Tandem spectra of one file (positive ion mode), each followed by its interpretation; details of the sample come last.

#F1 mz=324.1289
55.0551: I = 52 [C4H7+]
57.0708: I = 141 [C4H9+]
67.0551: I = 63 [C5H7+]
69.0707: I = 173 [C5H9+]
71.0863: I = 103 [C5H11+]
81.0706: I = 139 [C6H9+]
83.0862: I = 186 [C6H11+]
85.0291: I = 246 [C4H5O2+]
85.1019: I = 59 [C6H13+]
93.0706: I = 53 [C7H9+]
95.0861: I = 151 [C7H11+]
97.0290: I = 56 [C5H5O2+]
97.1017: I = 197 [C7H13+]
99.0446: I = 184 [C5H7O2+]
107.0860: I = 55 [C8H11+]
109.1016: I = 105 [C8H13+]
111.1172: I = 74 [C8H15+]
121.1015: I = 94 [C9H13+]
123.1171: I = 53 [C9H15+]
127.0392: I = 605 [C6H7O3+]
135.1170: I = 89 [C10H15+]
145.0498: I = 213 [C6H9O4+]
149.1327: I = 54 [C11H17+]
162.0221: I = 275
164.0377: I = 75
195.0623: I = 57
282.2792: I = 52
284.2950: I = 1000
Assignment: Best ion formula, uncertain: C12H22NO9+. This ion alone may not settle the call. Estimated probability 0.61. Elutes at 77 s.

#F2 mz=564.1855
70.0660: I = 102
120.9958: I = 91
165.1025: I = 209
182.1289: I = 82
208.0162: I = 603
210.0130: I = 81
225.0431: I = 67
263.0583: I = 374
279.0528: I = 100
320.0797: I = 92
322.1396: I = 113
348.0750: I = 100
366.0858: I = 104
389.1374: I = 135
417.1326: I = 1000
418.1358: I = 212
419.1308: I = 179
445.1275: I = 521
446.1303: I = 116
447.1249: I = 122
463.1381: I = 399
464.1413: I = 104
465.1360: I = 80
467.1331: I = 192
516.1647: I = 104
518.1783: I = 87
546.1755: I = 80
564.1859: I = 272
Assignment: By mass alone: 165.1025 C9H13N2O+. Elutes at 78 s.

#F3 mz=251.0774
59.0501: I = 132 [C3H7O+]
74.0608: I = 24
81.0705: I = 21
84.0451: I = 38
86.0971: I = 66
88.0400: I = 49 [C3H6NO2+]
94.0658: I = 27
95.0861: I = 28
102.0555: I = 53 [C4H8NO2+]
120.0659: I = 66
130.0501: I = 86 [C5H8NO3+]
131.0539: I = 25
137.0459: I = 1000 [C5H5N4O+]
138.0494: I = 43
146.0601: I = 49 [C9H8NO+]
149.0745: I = 27
171.0766: I = 25
174.0553: I = 32
190.0712: I = 34
192.0655: I = 23
211.1443: I = 169
Assignment: Best ion formula, uncertain: C10H11N4O4+. Estimated probability 0.68. Elutes at 79 s.
Candidates for C10H12N4O5 [M+H-H2O]+, with the chance of each: Inosine, O=c1nc[nH]c2c1ncn2C1OC(CO)C(O)C1O (30%) | none of these (70%)

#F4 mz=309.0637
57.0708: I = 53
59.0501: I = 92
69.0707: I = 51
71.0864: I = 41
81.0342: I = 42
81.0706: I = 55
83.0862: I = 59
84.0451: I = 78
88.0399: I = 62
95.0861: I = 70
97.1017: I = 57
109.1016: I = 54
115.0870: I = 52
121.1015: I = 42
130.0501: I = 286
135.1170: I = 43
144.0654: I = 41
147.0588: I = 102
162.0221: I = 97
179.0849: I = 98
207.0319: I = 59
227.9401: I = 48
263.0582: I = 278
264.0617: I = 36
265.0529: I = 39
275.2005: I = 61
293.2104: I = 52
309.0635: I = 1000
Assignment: Precursor loses CH2O2 to 263.0582. By mass alone: 130.0501 C5H8NO3+, 121.1015 C9H13+, 109.1016 C8H13+, 97.1017 C7H13+, 95.0861 C7H11+, 88.0399 C3H6NO2+, 84.0451 C4H6NO+, 83.0862 C6H11+, 81.0342 C5H5O+. Elutes at 79 s.

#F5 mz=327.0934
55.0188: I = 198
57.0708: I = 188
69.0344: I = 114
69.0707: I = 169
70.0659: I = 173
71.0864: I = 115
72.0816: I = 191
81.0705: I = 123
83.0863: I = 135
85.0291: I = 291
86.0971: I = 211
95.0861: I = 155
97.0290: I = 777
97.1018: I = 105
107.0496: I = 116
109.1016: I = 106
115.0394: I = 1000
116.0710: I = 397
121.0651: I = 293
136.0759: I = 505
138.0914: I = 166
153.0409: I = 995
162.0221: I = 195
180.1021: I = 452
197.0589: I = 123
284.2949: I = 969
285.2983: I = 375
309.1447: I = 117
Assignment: By mass alone: 138.0914 C8H12NO+, 136.0759 C8H10NO+, 121.0651 C8H9O+, 116.0710 C5H10NO2+, 115.0394 C5H7O3+, 109.1016 C8H13+, 107.0496 C7H7O+, 97.1018 C7H13+, 97.0290 C5H5O2+, 95.0861 C7H11+, 86.0971 C5H12N+, 85.0291 C4H5O2+, 81.0705 C6H9+. Elutes at 80 s.

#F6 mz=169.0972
67.0551: I = 20
70.0659: I = 235 [C4H8N+ loss of C4H5NO2]
83.0498: I = 28
84.0451: I = 396 [C4H6NO+ loss of C4H7NO]
85.0291: I = 47 [C4H5O2+ loss of C4H8N2]
86.0971: I = 20
96.0449: I = 27
97.1017: I = 32 [C7H13+ loss of CN2O2]
98.0605: I = 135 [C5H8NO+ loss of C3H5NO]
107.0859: I = 42
110.0605: I = 26
111.0446: I = 27
122.0604: I = 29
124.0760: I = 56 [C7H10NO+ loss of CH3NO]
125.0712: I = 72 [C6H9N2O+ loss of C2H4O]
125.0964: I = 45
126.0553: I = 46 [C6H8NO2+ loss of C2H5N]
126.0915: I = 27
127.0504: I = 23
128.0709: I = 25
130.0501: I = 774
138.0551: I = 82 [C7H8NO2+ loss of CH5N]
141.1022: I = 41 [C7H13N2O+ loss of CO]
152.0708: I = 58 [C8H10NO2+ loss of NH3]
152.1073: I = 25
153.0658: I = 47 [C7H9N2O2+ loss of CH4]
167.0812: I = 23
169.0973: I = 1000 [precursor]
Assignment: C8H13N2O2+; most likely C8H12N2O2 as [M+H]+. No structure assigned. Estimated probability 0.82. Elutes at 80 s.

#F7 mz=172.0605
57.0708: I = 36
60.0453: I = 51 [C2H6NO+]
67.0551: I = 61 [C5H7+]
72.0816: I = 40 [C4H10N+ loss of C3O4]
84.0451: I = 573 [C4H6NO+ loss of C3H4O3]
85.0291: I = 49 [C4H5O2+ loss of C3H5NO2]
85.0483: I = 29
86.0971: I = 52
95.0861: I = 26
98.0606: I = 31
98.9847: I = 120
102.0555: I = 677 [C4H8NO2+ loss of C3H2O2]
103.0587: I = 31
109.1016: I = 186
126.0552: I = 64 [C6H8NO2+ loss of CH2O2]
126.0916: I = 47
130.0501: I = 1000 [C5H8NO3+ loss of C2H2O]
130.0864: I = 90
131.0536: I = 61
131.9300: I = 90
144.0657: I = 56 [C6H10NO3+ loss of CO]
153.0659: I = 46
155.0452: I = 30
155.1068: I = 112
156.0115: I = 74
156.0655: I = 27
170.1001: I = 28
172.0604: I = 25 [precursor]
Assignment: Tentatively N-acetyl-dl-glutamic acid, CC(=O)NC(CCC(=O)O)C(=O)O (C7H11NO5, [M+H-H2O]+). Likely class: Carboxylic acids and derivatives. Estimated probability 0.61. Elutes at 81 s.
Candidates for C7H11NO5 [M+H-H2O]+, with the chance of each: N-acetyl-dl-glutamic acid, CC(=O)NC(CCC(=O)O)C(=O)O (61%) | none of these (39%)

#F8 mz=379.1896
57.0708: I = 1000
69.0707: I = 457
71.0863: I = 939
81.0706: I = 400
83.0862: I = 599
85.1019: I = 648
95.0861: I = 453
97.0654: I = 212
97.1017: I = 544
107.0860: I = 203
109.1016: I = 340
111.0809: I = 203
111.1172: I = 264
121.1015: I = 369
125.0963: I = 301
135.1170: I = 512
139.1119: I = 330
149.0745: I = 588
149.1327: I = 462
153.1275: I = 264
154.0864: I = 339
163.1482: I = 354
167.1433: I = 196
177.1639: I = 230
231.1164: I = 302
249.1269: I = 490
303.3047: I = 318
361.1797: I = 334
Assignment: Precursor loses H2O to 361.1797. By mass alone: 167.1433 C11H19O+, 163.1482 C12H19+, 154.0864 C8H12NO2+, 153.1275 C10H17O+, 149.1327 C11H17+, 139.1119 C9H15O+, 135.1170 C10H15+, 125.0963 C8H13O+, 121.1015 C9H13+, 111.1172 C8H15+, 111.0809 C7H11O+, 109.1016 C8H13+, 107.0860 C8H11+, 97.1017 C7H13+, 97.0654 C6H9O+, 95.0861 C7H11+, 85.1019 C6H13+, 83.0862 C6H11+. Elutes at 81 s.

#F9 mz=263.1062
56.0504: I = 598 [C3H6N+]
60.0453: I = 344 [C2H6NO+]
74.0608: I = 373 [C3H8NO+]
84.0450: I = 216 [C4H6NO+]
86.0607: I = 560 [C4H8NO+]
88.0399: I = 252 [C3H6NO2+]
98.0606: I = 744 [C5H8NO+]
102.0555: I = 422 [C4H8NO2+]
116.0344: I = 135 [C4H6NO3+]
116.0709: I = 201 [C5H10NO2+]
116.1073: I = 101 [C6H14NO+]
120.0659: I = 337 [C4H10NO3+]
122.0275: I = 105 [C3H8NO2S+]
130.0501: I = 665 [C5H8NO3+]
131.0815: I = 210 [C5H11N2O2+]
134.0450: I = 410 [C4H8NO4+]
144.0656: I = 863 [C6H10NO3+]
156.1024: I = 120 [C8H14NO2+]
158.1177: I = 172 [C8H16NO2+]
166.0494: I = 110 [C8H8NO3+ loss of C2H11NOS]
175.0872: I = 136 [C10H11N2O+ loss of H8O3S]
185.0921: I = 186 [C8H13N2O3+ loss of C2H6OS]
196.0654: I = 1000
203.0819: I = 262
208.0653: I = 710 [C7H14NO4S+ loss of C3H5N]
221.0954: I = 181 [C8H17N2O3S+ loss of C2H2O]
227.1026: I = 117 [C10H15N2O4+ loss of H4S]
245.0926: I = 266
Assignment: C10H19N2O4S+; most likely C10H18N2O4S as [M+H]+. No structure assigned. Likely class: Carboxylic acids and derivatives. Estimated probability 0.76. Elutes at 82 s.

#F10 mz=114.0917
55.0188: I = 39 [C3H3O+ loss of C3H9N]
55.0552: I = 33 [C4H7+ loss of C2H5NO]
67.0551: I = 39 [C5H7+ loss of CH5NO]
68.0503: I = 69 [C4H6N+ loss of C2H6O]
69.0707: I = 35 [C5H9+ loss of CH3NO]
70.0296: I = 61 [C3H4NO+ loss of C3H8]
70.0659: I = 97 [C4H8N+ loss of C2H4O]
71.0500: I = 22 [C4H7O+ loss of C2H5N]
72.0452: I = 63 [C3H6NO+ loss of C3H6]
72.0816: I = 124 [C4H10N+ loss of C2H2O]
72.9912: I = 16
73.0404: I = 146
73.0475: I = 100
74.0608: I = 117 [C3H8NO+ loss of C3H4]
79.0549: I = 31 [C6H7+ loss of H2O + NH3]
81.9966: I = 116
82.9950: I = 75
83.9943: I = 26
85.0654: I = 21 [C5H9O+ loss of CH3N]
86.0607: I = 50 [C4H8NO+ loss of C2H4]
91.0017: I = 134
91.0581: I = 20
92.0002: I = 77
92.9995: I = 29
96.0085: I = 19
96.0812: I = 20 [C6H10N+ loss of H2O]
98.0241: I = 26
114.0917: I = 1000 [precursor]
Assignment: Best ion formula, uncertain: C6H12NO+. Estimated probability 0.68. Elutes at 83 s.

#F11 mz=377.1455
57.0344: I = 48 [C3H5O+]
69.0344: I = 75 [C4H5O+]
71.0499: I = 28
72.0815: I = 83 [C4H10N+]
73.0292: I = 33
74.0608: I = 39
81.0342: I = 29
84.0451: I = 59 [C4H6NO+]
99.0446: I = 111 [C5H7O2+]
102.0554: I = 95 [C4H8NO2+]
117.0551: I = 28
126.0916: I = 45 [C7H12NO+]
130.0501: I = 149 [C5H8NO3+]
148.0606: I = 74 [C5H10NO4+]
149.0744: I = 112
154.0863: I = 49 [C8H12NO2+]
166.0501: I = 28
168.0656: I = 55 [C8H10NO3+]
196.0606: I = 40 [C9H10NO4+]
214.0714: I = 102 [C9H12NO5+]
231.1158: I = 64
243.0878: I = 1000
244.0915: I = 163
247.1104: I = 40
249.1272: I = 90
359.1328: I = 63
361.1791: I = 63
377.1454: I = 642 [precursor]
Assignment: Tentatively Riboflavin, Cc1cc2nc3c(=O)[nH]c(=O)nc-3n(CC(O)C(O)C(O)CO)c2cc1C (C17H20N4O6, [M+H]+). Likely class: Pteridines and derivatives. Estimated probability 0.63. Elutes at 84 s.
Candidates for C17H20N4O6 [M+H]+, with the chance of each: Riboflavin, Cc1cc2nc3c(=O)[nH]c(=O)nc-3n(CC(O)C(O)C(O)CO)c2cc1C (63%) | Cc1cccc2c1nc1c(=O)n(C)c(=O)nc-1n2CC(O)C(O)C(O)CO (13%) | Cc1cc2nc3[nH]c(=O)n(CC(O)C(O)C(O)CO)c(=O)c3nc2cc1C (9%) | Cc1cc2nc(-c3nnco3)c(=O)n(CC(O)C(O)C(O)CO)c2cc1C (4%) | none of these (11%)

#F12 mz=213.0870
70.0659: I = 433 [C4H8N+]
84.0451: I = 232 [C4H6NO+]
86.0971: I = 260
100.0510: I = 145
116.0709: I = 439 [C5H10NO2+ loss of C4H3NO2]
122.0604: I = 175 [C7H8NO+ loss of C2H5NO3]
125.0712: I = 462 [C6H9N2O+ loss of C3H4O3]
128.0457: I = 249
131.9300: I = 241
141.1024: I = 106 [C7H13N2O+ loss of C2O3]
150.0552: I = 266 [C8H8NO2+ loss of CH5NO2]
153.0659: I = 164 [C7H9N2O2+ loss of C2H4O2]
155.0563: I = 140
168.0657: I = 896 [C8H10NO3+ loss of CH3NO]
169.0605: I = 877 [C7H9N2O3+ loss of C2H4O]
171.0766: I = 379 [C7H11N2O3+ loss of C2H2O]
171.1130: I = 135
173.0921: I = 165
183.1496: I = 105
184.0830: I = 105
195.0766: I = 1000 [C9H11N2O3+ loss of H2O]
196.0604: I = 124 [C9H10NO4+ loss of NH3]
196.0795: I = 108
196.0972: I = 116
211.0867: I = 168
211.1079: I = 141
211.1442: I = 665
213.0866: I = 128 [precursor]
Assignment: C9H13N2O4+; most likely C9H12N2O4 as [M+H]+. No structure assigned. Estimated probability 0.72. Elutes at 84 s.

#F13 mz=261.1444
56.0504: I = 236 [C3H6N+]
60.0453: I = 459 [C2H6NO+]
70.0660: I = 145 [C4H8N+]
72.0816: I = 130 [C4H10N+]
74.0609: I = 157 [C3H8NO+]
84.0451: I = 424 [C4H6NO+]
86.0607: I = 342 [C4H8NO+]
88.0400: I = 116 [C3H6NO2+]
90.0919: I = 119 [C4H12NO+]
98.0606: I = 524 [C5H8NO+]
102.0555: I = 365 [C4H8NO2+]
114.0552: I = 122 [C5H8NO2+]
116.0710: I = 199 [C5H10NO2+]
116.1074: I = 131 [C6H14NO+]
120.0659: I = 136 [C4H10NO3+]
126.0918: I = 111 [C7H12NO+]
130.0501: I = 545 [C5H8NO3+]
131.0817: I = 1000 [C5H11N2O2+]
134.0449: I = 185 [C4H8NO4+]
144.0657: I = 506 [C6H10NO3+]
148.0606: I = 136 [C5H10NO4+]
156.1021: I = 361 [C8H14NO2+]
158.1178: I = 269 [C8H16NO2+]
175.0868: I = 107 [C10H11N2O+ loss of CH10O4]
201.0663: I = 125
203.0823: I = 269
243.1343: I = 307 [C11H19N2O4+ loss of H2O]
245.0926: I = 312
Assignment: C11H21N2O5+; most likely C11H20N2O5 as [M+H]+. No structure assigned. Likely class: Carboxylic acids and derivatives. Estimated probability 0.84. Elutes at 84 s.

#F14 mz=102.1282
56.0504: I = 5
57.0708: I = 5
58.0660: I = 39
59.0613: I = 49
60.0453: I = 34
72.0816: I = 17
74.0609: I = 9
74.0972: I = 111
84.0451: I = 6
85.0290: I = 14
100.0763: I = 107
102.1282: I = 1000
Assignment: Precursor loses C2H4 to 74.0972. Elutes at 85 s.

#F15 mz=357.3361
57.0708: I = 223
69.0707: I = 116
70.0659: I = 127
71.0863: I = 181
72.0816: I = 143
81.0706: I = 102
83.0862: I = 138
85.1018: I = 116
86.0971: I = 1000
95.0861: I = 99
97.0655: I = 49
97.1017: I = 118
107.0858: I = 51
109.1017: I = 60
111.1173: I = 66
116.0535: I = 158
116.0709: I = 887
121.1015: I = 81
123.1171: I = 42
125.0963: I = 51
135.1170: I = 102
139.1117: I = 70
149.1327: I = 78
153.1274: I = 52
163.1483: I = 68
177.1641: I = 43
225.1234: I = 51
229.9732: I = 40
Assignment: By mass alone: 153.1274 C10H17O+, 149.1327 C11H17+, 139.1117 C9H15O+, 135.1170 C10H15+, 125.0963 C8H13O+, 121.1015 C9H13+, 116.0709 C5H10NO2+, 111.1173 C8H15+, 109.1017 C8H13+, 107.0858 C8H11+, 97.1017 C7H13+, 95.0861 C7H11+, 86.0971 C5H12N+, 85.1018 C6H13+, 83.0862 C6H11+. Elutes at 86 s.

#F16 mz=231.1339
70.0659: I = 27
74.0608: I = 40 [C3H8NO+]
76.0401: I = 24
84.0451: I = 84 [C4H6NO+]
84.0814: I = 156 [C5H10N+]
86.0607: I = 43 [C4H8NO+]
88.0399: I = 36
98.0606: I = 44 [C5H8NO+]
102.0555: I = 29
116.0709: I = 44 [C5H10NO2+]
120.0659: I = 89 [C4H10NO3+]
126.0916: I = 1000 [C7H12NO+]
127.0950: I = 72
130.0501: I = 69 [C5H8NO3+]
140.0706: I = 54 [C7H10NO2+ loss of C3H9NO2]
143.1181: I = 33
145.0608: I = 41 [C5H9N2O3+ loss of C5H10O]
158.0449: I = 43 [C6H8NO4+ loss of C4H11N]
168.0658: I = 33
169.0605: I = 28
171.0766: I = 94 [C7H11N2O3+ loss of C3H8O]
189.1236: I = 107 [C8H17N2O3+ loss of C2H2O]
190.0500: I = 41
191.0669: I = 38
194.0814: I = 29
195.0403: I = 46
195.0758: I = 41
213.0868: I = 55
Assignment: Tentatively N,N'-Diacetyl-lysine, CC(=O)NCCCCC(NC(C)=O)C(=O)O (C10H18N2O4, [M+H]+). Likely class: Carboxylic acids and derivatives. Estimated probability 0.58. Elutes at 86 s.
Candidates for C10H18N2O4 [M+H]+, with the chance of each: N,N'-Diacetyl-lysine, CC(=O)NCCCCC(NC(C)=O)C(=O)O (58%) | none of these (42%)

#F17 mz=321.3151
55.0552: I = 161 [C4H7+]
57.0708: I = 256 [C4H9+]
67.0551: I = 180 [C5H7+]
69.0707: I = 495 [C5H9+]
71.0863: I = 175 [C5H11+]
81.0706: I = 441 [C6H9+]
83.0862: I = 555 [C6H11+]
85.1017: I = 115 [C6H13+]
95.0861: I = 528 [C7H11+]
97.1017: I = 479 [C7H13+]
107.0859: I = 111 [C8H11+]
109.1015: I = 330 [C8H13+]
111.1173: I = 264 [C8H15+]
114.0553: I = 588
120.0481: I = 246
121.1016: I = 232 [C9H13+]
123.1171: I = 202 [C9H15+]
130.0501: I = 131
135.1170: I = 231 [C10H15+]
142.0500: I = 126
149.0744: I = 256
149.1330: I = 154 [C11H17+]
160.0606: I = 130
191.0850: I = 1000
303.1374: I = 413
303.3051: I = 275 [C22H39+ loss of H2O]
304.1027: I = 194
321.3153: I = 440 [precursor]
Assignment: The ion is C22H41O+. Estimated probability 1.00. Elutes at 87 s.

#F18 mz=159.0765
56.0504: I = 83 [C3H6N+]
60.0453: I = 108 [C2H6NO+ loss of C4H5NO2]
70.0295: I = 89 [C3H4NO+ loss of C3H7NO2]
70.0659: I = 825 [C4H8N+ loss of C2H3NO3]
72.0816: I = 148 [C4H10N+ loss of C2HNO3]
74.0244: I = 74 [C2H4NO2+ loss of C4H7NO]
84.0450: I = 60 [C4H6NO+ loss of C2H5NO2]
86.0607: I = 85 [C4H8NO+ loss of C2H3NO2]
87.0560: I = 91 [C3H7N2O+ loss of C3H4O2]
88.0400: I = 585 [C3H6NO2+ loss of C3H5NO]
95.0861: I = 62
98.0606: I = 402 [C5H8NO+ loss of CH3NO2]
100.0762: I = 178 [C5H10NO+ loss of CHNO2]
112.0761: I = 262
113.0713: I = 1000 [C5H9N2O+ loss of CH2O2]
114.0553: I = 435 [C5H8NO2+ loss of CH3NO]
114.0744: I = 57
114.0917: I = 102
115.0870: I = 198 [C5H11N2O+ loss of CO2]
116.0347: I = 63 [C4H6NO3+ loss of C2H5N]
116.0709: I = 740 [C5H10NO2+ loss of HNCO]
116.1073: I = 97
140.0707: I = 136
140.1071: I = 163
142.0499: I = 69 [C6H8NO3+ loss of NH3]
157.0504: I = 57
157.0967: I = 84
159.0763: I = 791 [precursor]
Assignment: C6H11N2O3+; most likely C6H10N2O3 as [M+H]+. No structure assigned. Estimated probability 0.80. Elutes at 88 s.

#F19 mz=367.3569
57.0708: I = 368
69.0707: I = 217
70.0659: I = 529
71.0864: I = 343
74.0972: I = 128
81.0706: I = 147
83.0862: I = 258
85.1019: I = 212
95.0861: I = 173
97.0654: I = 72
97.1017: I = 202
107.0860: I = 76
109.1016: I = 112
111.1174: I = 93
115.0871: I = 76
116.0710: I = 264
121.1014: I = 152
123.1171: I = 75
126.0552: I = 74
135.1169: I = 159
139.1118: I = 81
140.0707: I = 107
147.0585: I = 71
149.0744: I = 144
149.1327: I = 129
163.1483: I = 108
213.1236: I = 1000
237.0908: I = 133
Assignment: By mass alone: 163.1483 C12H19+, 149.1327 C11H17+, 140.0707 C7H10NO2+, 139.1118 C9H15O+, 135.1169 C10H15+, 126.0552 C6H8NO2+, 123.1171 C9H15+, 121.1014 C9H13+, 116.0710 C5H10NO2+, 115.0871 C5H11N2O+, 111.1174 C8H15+, 109.1016 C8H13+, 107.0860 C8H11+, 97.1017 C7H13+, 97.0654 C6H9O+, 95.0861 C7H11+, 85.1019 C6H13+, 83.0862 C6H11+. Elutes at 88 s.

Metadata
Source: Streptomyces nojiriensis
MS platform: Q Exactive HF
Genome: CP071139
Genotype: wild type
Material: culture extract
Strain: JCM 3382
Project: LC-MS/MS analaysis of Streptomyces nojiriensis JCM 3382 for secondary metabolite screening
Keywords: Streptomyces nojiriensis JCM 3382, antibiotics, nojirimycin, biosynthetic gene cluster, secondary metabolism, comparative genomics
MassIVE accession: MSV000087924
